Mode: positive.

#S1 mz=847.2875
84.045(28%) "C4H6NO+"
120.081(100%) "C8H10N+"
130.050(29%) "C5H8NO3+"
147.077(29%) "C5H11N2O3+"
165.103(27%) "C9H13N2O+"
276.135(27%) "C14H18N3O3+"
310.102(20%)
328.114(34%)
474.191(32%)
749.311(20%) "C32H45N8O13+"
Interpretation: Best ion formula, uncertain: C32H48N8O17P+. Confidence 0.57. tR 0.6 min.

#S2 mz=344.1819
84.045(4%) "C4H6NO+"
102.055(14%) "C4H8NO2+"
116.071(100%) "C5H10NO2+"
118.086(3%)
181.097(4%)
183.113(5%) "C9H15N2O2+"
201.123(51%) "C9H17N2O3+"
209.092(4%)
227.103(13%) "C10H15N2O4+"
229.118(37%) "C10H17N2O4+"
Interpretation: Tentatively Val-Glu-Pro, CC(C)C(N)C(=O)NC(CCC(=O)O)C(=O)N1CCCC1C(=O)O or a related isomer (C15H25N3O6, [M+H]+). Class: Carboxylic acids and derivatives. Confidence 0.65. tR 0.6 min.
Chance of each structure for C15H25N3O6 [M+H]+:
Val-Glu-Pro, CC(C)C(N)C(=O)NC(CCC(=O)O)C(=O)N1CCCC1C(=O)O (65%)
Glu-Val-Pro, CC(C)C(NC(=O)C(N)CCC(=O)O)C(=O)N1CCCC1C(=O)O (7%)
none of these (28%)

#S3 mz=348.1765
84.045(13%) "C4H6NO+"
86.097(25%) "C5H12N+"
102.055(13%) "C4H8NO2+"
140.071(40%) "C7H10NO2+"
168.066(25%) "C8H10NO3+"
183.113(17%) "C9H15N2O2+"
185.092(19%) "C8H13N2O3+"
203.103(100%) "C8H15N2O4+"
229.118(21%) "C10H17N2O4+"
231.098(73%) "C9H15N2O5+"
Interpretation: Ion C14H26N3O7+, likely [M+H]+ of C14H25N3O7; structure open. Confidence 0.98. tR 0.5 min.
Chance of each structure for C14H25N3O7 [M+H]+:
Thr-Glu-Val, CC(C)C(NC(=O)C(CCC(=O)O)NC(=O)C(N)C(C)O)C(=O)O (16%)
Ile-Asp-Thr, CCC(C)C(N)C(=O)NC(CC(=O)O)C(=O)NC(C(=O)O)C(C)O (3%)
none of these (81%)

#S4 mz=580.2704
338.168(7%)
390.212(4%)
420.222(16%)
421.205(6%)
448.216(7%)
461.248(6%)
466.227(24%)
491.259(36%)
563.244(22%) "C23H36N6NaO9+"
580.271(100%) "precursor"
Interpretation: Tentatively CC(C)CC(NC(=O)C(N)CO)C(=O)N1CCCC1C(=O)NC(CCC(N)=O)C(=O)NC(CC(N)=O)C(=O)O or a related isomer (C23H39N7O9, [M+Na]+). Confidence 0.52. tR 0.6 min.
Chance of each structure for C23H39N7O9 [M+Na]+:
CC(C)CC(NC(=O)C(N)CO)C(=O)N1CCCC1C(=O)NC(CCC(N)=O)C(=O)NC(CC(N)=O)C(=O)O (23%)
none of these (77%)

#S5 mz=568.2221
128.032(4%) "C3H7NNaO3+"
219.111(5%) "C10H16N2NaO2+"
225.084(5%)
306.143(6%) "C13H21N3NaO4+"
324.153(25%) "C13H23N3NaO5+"
352.147(4%)
354.128(10%) "C13H21N3NaO7+"
439.180(22%) "C17H28N4NaO8+"
453.195(31%) "C18H30N4NaO8+"
568.222(100%) "precursor"
Interpretation: Ion C22H35N5NaO11+, likely [M+Na]+ of C22H35N5O11; structure open. Confidence 0.89. tR 0.7 min.
Chance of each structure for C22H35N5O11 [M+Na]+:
CC(C)C(NC(=O)C(N)CC(=O)O)C(=O)N1CCCC1C(=O)NC(CO)C(=O)NC(CCC(=O)O)C(=O)O (in silico) (12%)
none of these (88%)

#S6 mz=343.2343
84.081(20%) "C5H10N+"
116.071(13%) "C5H10NO2+"
127.087(14%) "C6H11N2O+"
129.102(100%) "C6H13N2O+"
155.082(16%) "C7H11N2O2+"
183.149(11%) "C10H19N2O+"
228.171(18%) "C11H22N3O2+"
230.114(13%) "C9H16N3O4+"
244.129(12%) "C10H18N3O4+"
343.235(10%) "precursor"
Interpretation: Tentatively Lys-Val-Pro, CC(C)C(NC(=O)C(N)CCCCN)C(=O)N1CCCC1C(=O)O or a related isomer (C16H30N4O4, [M+H]+). Confidence 0.67. tR 0.5 min.
Chance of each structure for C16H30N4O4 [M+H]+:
Lys-Val-Pro, CC(C)C(NC(=O)C(N)CCCCN)C(=O)N1CCCC1C(=O)O (67%)
none of these (33%)

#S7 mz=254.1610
98.060(2%)
125.071(3%)
129.102(2%)
136.075(2%)
166.134(2%)
167.118(9%) "C9H15N2O+"
194.129(18%) "C10H16N3O+"
195.113(98%) "C10H15N2O2+"
237.135(5%) "C11H17N4O2+"
254.161(100%) "precursor"
Interpretation: Tentatively Verpacamide A, NC(N)=NCCCC1NC(=O)C2CCCN2C1=O or a related isomer (C11H19N5O2, [M+H]+). Confidence 0.60. tR 0.6 min.
Chance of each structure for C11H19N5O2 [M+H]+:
Verpacamide A, NC(N)=NCCCC1NC(=O)C2CCCN2C1=O (60%)
none of these (40%)

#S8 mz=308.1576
112.037(3%) "C3H7NNaO2+"
138.053(32%) "C5H9NNaO2+"
140.068(1%)
150.053(2%)
167.118(1%)
195.113(9%) "C10H15N2O2+"
209.091(1%)
211.105(58%) "C8H16N2NaO3+"
237.121(1%)
308.157(100%) "precursor"
Interpretation: Ion C13H23N3NaO4+, likely [M+Na]+ of C13H23N3O4; structure open. Confidence 0.80. tR 0.7 min.
Chance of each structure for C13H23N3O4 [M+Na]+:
Ala-Val-Pro, CC(N)C(=O)NC(C(=O)N1CCCC1C(=O)O)C(C)C (49%)
none of these (51%)

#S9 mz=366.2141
110.071(44%) "C5H8N3+"
136.076(44%) "C8H10NO+"
166.061(44%) "C7H8N3O2+"
203.103(100%) "C8H15N2O4+"
223.156(12%) "C11H19N4O+"
233.129(20%) "C13H17N2O2+"
234.124(26%) "C12H16N3O2+"
235.119(11%) "C11H15N4O2+"
251.150(60%) "C12H19N4O2+"
261.123(16%) "C14H17N2O3+"
Interpretation: Tentatively CC(C)CC(N)C(=O)NC(Cc1cnc[nH]1)C(=O)N1CCCC1C(=O)O or a related isomer (C17H27N5O4, [M+H]+). Confidence 0.52. tR 0.6 min.
Chance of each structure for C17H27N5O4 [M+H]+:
CC(C)CC(N)C(=O)NC(Cc1cnc[nH]1)C(=O)N1CCCC1C(=O)O (39%)
CCC(C)C(N)C(=O)NC(Cc1cnc[nH]1)C(=O)N1CCCC1C(=O)O (17%)
none of these (44%)

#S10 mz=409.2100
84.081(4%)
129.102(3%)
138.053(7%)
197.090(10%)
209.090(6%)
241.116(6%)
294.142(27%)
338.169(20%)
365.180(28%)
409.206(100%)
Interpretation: Best ion formula, uncertain: C19H29N4O6+. May be an in-source fragment. tR 0.6 min.

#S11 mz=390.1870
84.045(19%) "C4H6NO+"
86.097(100%) "C5H12N+"
102.055(17%) "C4H8NO2+"
130.050(13%) "C5H8NO3+"
148.060(18%) "C5H10NO4+"
215.139(74%) "C10H19N2O3+"
241.082(16%) "C10H13N2O5+"
243.134(55%) "C11H19N2O4+"
259.092(28%) "C10H15N2O6+"
277.103(6%) "C10H17N2O7+"
Interpretation: Tentatively Leu-Glu-Glu, CC(C)CC(N)C(=O)NC(CCC(=O)O)C(=O)NC(CCC(=O)O)C(=O)O or a related isomer (C16H27N3O8, [M+H]+). Confidence 0.52. tR 0.6 min.
Chance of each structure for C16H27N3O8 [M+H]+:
Leu-Glu-Glu, CC(C)CC(N)C(=O)NC(CCC(=O)O)C(=O)NC(CCC(=O)O)C(=O)O (40%)
Ile-Glu-Glu, CCC(C)C(N)C(=O)NC(CCC(=O)O)C(=O)NC(CCC(=O)O)C(=O)O (6%)
none of these (54%)

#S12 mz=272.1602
116.071(4%)
127.087(100%) "C6H11N2O+"
128.071(3%)
155.082(59%) "C7H11N2O2+"
181.097(4%)
209.092(15%) "C10H13N2O3+"
215.139(25%) "C10H19N2O3+"
227.103(13%) "C10H15N2O4+"
255.134(5%) "C12H19N2O4+"
272.160(14%) "precursor"
Interpretation: [M+H]+ of C12H21N3O4; probably Gly-Pro-Val, CC(C)C(NC(=O)C1CCCN1C(=O)CN)C(=O)O or a near isomer. Class: Polypeptides. Confidence 0.74. tR 0.6 min.
Chance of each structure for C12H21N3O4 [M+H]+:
Gly-Pro-Val, CC(C)C(NC(=O)C1CCCN1C(=O)CN)C(=O)O (74%)
none of these (26%)

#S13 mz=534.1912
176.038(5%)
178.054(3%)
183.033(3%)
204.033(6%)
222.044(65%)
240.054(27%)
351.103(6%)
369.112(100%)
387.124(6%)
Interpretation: Tentative formulas, best first: C25H32N3O8S+ 0.31. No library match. tR 0.6 min.

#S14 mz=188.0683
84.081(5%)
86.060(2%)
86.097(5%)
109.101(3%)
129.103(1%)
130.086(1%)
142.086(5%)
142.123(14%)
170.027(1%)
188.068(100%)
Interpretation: Low-mass fragments fit 86.060 C4H8NO+, 84.081 C5H10N+. Often a marker: 84.081 (lysine or pipecolate immonium); isomers are possible. No formula scored well. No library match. tR 0.6 min.

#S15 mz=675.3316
86.097(5%) "C5H12N+"
112.087(15%) "C5H10N3+"
140.082(5%) "C6H10N3O+"
226.119(5%) "C10H16N3O3+"
227.103(5%)
241.130(36%) "C10H17N4O3+"
269.125(11%) "C11H17N4O4+"
546.288(6%) "C22H40N7O9+"
658.304(8%) "C27H44N7O12+"
675.332(100%) "precursor"
Interpretation: Ion C27H47N8O12+, likely [M+H]+ of C27H46N8O12; structure open. Confidence 0.85. tR 0.7 min.
Chance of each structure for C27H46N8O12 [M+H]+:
CCC(C)C(NC(=O)C(CCC(=O)O)NC(=O)C(N)CCCNC(=N)N)C(=O)NC(CCC(=O)O)C(=O)NC(CCC(=O)O)C(=O)O (in silico) (9%)
CC(C)CC(NC(=O)C(CCC(=O)O)NC(=O)C(N)CCCN=C(N)N)C(=O)NC(CCC(=O)O)C(=O)NC(CCC(=O)O)C(=O)O (8%)
none of these (83%)

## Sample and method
Organism: Pseudomonas chlororaphis
MS platform: Q Exactive
Run details: time: 24 h; genotype: wild type; medium: LB agar
Study: Pseud Bac timecourse 2
